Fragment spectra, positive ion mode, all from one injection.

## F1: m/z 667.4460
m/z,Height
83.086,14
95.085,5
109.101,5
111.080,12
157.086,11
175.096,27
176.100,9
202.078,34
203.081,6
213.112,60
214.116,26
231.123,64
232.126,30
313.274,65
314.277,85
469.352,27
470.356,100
Low-mass fragments fit 157.086 C8H13O3+, 111.080 C7H11O+, 109.101 C8H13+, 95.085 C7H11+, 83.086 C6H11+. No confident formula. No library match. RT 642 s.

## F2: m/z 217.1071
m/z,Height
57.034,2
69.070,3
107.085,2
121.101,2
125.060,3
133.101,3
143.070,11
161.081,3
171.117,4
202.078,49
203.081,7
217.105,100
Low-mass fragments fit 161.081 C7H13O4+, 143.070 C7H11O3+, 125.060 C7H9O2+, 69.070 C5H9+. No confident formula. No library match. RT 636 s.

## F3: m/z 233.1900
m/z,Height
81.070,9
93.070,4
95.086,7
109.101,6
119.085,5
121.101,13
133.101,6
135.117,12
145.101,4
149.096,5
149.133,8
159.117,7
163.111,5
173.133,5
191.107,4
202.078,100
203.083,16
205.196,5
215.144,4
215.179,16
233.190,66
Precursor loses H2O to 215.179. Ion formula C16H25O+; adduct and structure open. RT 632 s.

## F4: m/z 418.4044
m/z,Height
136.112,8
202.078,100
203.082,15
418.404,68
Tentative composition C28H52NO+. RT 630 s.

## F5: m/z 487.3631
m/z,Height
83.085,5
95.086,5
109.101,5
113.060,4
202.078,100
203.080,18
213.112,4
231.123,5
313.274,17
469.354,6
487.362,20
Tentative composition C27H51O7+. This ion alone may not settle the call. RT 643 s.

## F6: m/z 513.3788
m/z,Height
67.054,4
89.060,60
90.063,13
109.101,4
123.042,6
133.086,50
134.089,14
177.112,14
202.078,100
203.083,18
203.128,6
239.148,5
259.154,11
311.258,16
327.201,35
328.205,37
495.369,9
Low-mass fragments fit 133.086 C6H13O3+, 89.060 C4H9O2+. No confident formula. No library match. RT 633 s.

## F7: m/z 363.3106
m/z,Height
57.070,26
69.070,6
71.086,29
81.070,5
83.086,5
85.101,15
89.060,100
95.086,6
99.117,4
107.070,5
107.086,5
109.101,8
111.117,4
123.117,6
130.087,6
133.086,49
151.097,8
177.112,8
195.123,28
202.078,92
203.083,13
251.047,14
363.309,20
Assigned ions: 195.123 C8H19O5+, 71.086 C5H11+. Tentatively 3,6,9,12-Tetraoxatetracosan-1-ol, CCCCCCCCCCCCOCCOCCOCCOCCO or a related isomer (C20H42O5, [M+H]+). RT 645 s.
Ranked candidates for C20H42O5 [M+H]+: 0.60 3,6,9,12-Tetraoxatetracosan-1-ol, CCCCCCCCCCCCOCCOCCOCCOCCO; 0.04 2-[2-[2-[2-(3-methylundecoxy)ethoxy]ethoxy]ethoxy]ethanol, CCCCCCCCC(C)CCOCCOCCOCCOCCO; 0.03 2-[2-[2-[2-(5-methylundecoxy)ethoxy]ethoxy]ethoxy]ethanol, CCCCCCC(C)CCCCOCCOCCOCCOCCO; 0.33 not listed

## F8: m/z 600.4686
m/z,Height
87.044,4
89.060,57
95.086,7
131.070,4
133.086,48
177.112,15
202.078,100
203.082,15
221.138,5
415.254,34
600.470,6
Tentatively Polidocanol, CCCCCCCCCCCCOCCOCCOCCOCCOCCOCCOCCOCCOCCO or a related isomer (C30H62O10, [M+NH4]+). Class: Organooxygen compounds. RT 632 s.
Ranked candidates for C30H62O10 [M+NH4]+: 0.55 Polidocanol, CCCCCCCCCCCCOCCOCCOCCOCCOCCOCCOCCOCCOCCO; 0.45 not listed

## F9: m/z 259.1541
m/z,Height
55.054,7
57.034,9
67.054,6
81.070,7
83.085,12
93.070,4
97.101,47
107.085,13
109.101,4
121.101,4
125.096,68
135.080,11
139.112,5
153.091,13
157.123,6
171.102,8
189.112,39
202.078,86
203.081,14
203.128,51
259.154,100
Precursor loses C6H10O5 to 97.101. Main product ions: 203.128 C10H19O4+, 189.112 C9H17O4+, 153.091 C9H13O2+, 125.096 C8H13O+, 107.085 C8H11+, 97.101 C7H13+. Ion C13H23O5+, likely [M+H]+ of C13H22O5; structure open. RT 633 s.

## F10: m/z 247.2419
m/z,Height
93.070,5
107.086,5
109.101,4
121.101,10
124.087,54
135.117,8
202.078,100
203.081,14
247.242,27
Ion formula C18H31+; adduct and structure open. This ion alone may not settle the call. Much of the strong signal is not assigned to this ion. RT 638 s.

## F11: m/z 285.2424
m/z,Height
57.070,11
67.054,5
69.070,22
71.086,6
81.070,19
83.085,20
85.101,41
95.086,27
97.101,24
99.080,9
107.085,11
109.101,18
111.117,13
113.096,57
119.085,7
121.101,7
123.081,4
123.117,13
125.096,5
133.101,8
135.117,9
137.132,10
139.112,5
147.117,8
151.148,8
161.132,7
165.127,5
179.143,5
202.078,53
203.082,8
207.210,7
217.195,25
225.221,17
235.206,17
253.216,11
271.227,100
Precursor loses CH4O to 253.216, C2H4O2 to 225.221. Peaks explained: 271.227 C16H31O3+, 113.096 C7H13O+, 85.101 C6H13+. Ion C17H33O3+, likely [M+H]+ of C17H32O3; structure open. RT 644 s.
Ranked candidates for C17H32O3 [M+H]+: 0.10 methyl 12-oxohexadecanoate, CCCCC(=O)CCCCCCCCCCC(=O)OC; 0.03 methyl 11-oxohexadecanoate, CCCCCC(=O)CCCCCCCCCC(=O)OC; 0.87 not listed

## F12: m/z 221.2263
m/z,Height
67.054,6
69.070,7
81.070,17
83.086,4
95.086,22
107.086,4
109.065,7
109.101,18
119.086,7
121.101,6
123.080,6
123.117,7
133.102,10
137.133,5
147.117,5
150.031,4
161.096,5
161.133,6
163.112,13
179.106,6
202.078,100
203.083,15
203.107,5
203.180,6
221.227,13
Tentative composition C16H29+. This ion alone may not settle the call. RT 630 s.

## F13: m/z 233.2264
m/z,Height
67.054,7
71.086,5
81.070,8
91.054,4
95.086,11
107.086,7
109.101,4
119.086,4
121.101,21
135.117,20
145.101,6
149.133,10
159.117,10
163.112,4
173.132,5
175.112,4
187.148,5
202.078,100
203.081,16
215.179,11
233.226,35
Ion formula C17H29+; adduct and structure open. This ion alone may not settle the call. RT 627 s.

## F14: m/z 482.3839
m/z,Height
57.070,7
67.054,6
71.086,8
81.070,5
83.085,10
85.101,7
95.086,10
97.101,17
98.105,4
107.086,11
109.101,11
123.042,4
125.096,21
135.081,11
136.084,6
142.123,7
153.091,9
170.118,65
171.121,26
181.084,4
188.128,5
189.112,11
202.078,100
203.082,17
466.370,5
Low-mass fragments fit 170.118 C9H16NO2+, 135.081 C9H11O+, 125.096 C8H13O+, 109.101 C8H13+, 107.086 C8H11+, 97.101 C7H13+, 95.086 C7H11+, 83.085 C6H11+. No confident formula. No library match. RT 636 s.

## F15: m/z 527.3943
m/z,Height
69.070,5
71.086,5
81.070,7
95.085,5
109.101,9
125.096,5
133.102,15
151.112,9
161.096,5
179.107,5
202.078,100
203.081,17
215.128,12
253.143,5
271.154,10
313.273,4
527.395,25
Low-mass fragments fit 151.112 C10H15O+, 133.102 C10H13+, 125.096 C8H13O+, 109.101 C8H13+, 81.070 C6H9+, 71.086 C5H11+, 69.070 C5H9+. No confident formula. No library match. RT 639 s.

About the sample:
Listed for the study as a whole: Synechococcus, environmental samples
Mass spectrometer: Orbitrap Exploris 480
Preparation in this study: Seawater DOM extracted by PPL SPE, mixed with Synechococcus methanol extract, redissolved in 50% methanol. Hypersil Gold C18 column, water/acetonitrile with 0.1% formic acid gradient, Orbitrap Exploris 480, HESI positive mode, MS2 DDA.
Material: algal extract only
Method: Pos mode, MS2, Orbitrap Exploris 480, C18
Study: DOM Interlab Ring Trial LCMS - Lab 26
Repository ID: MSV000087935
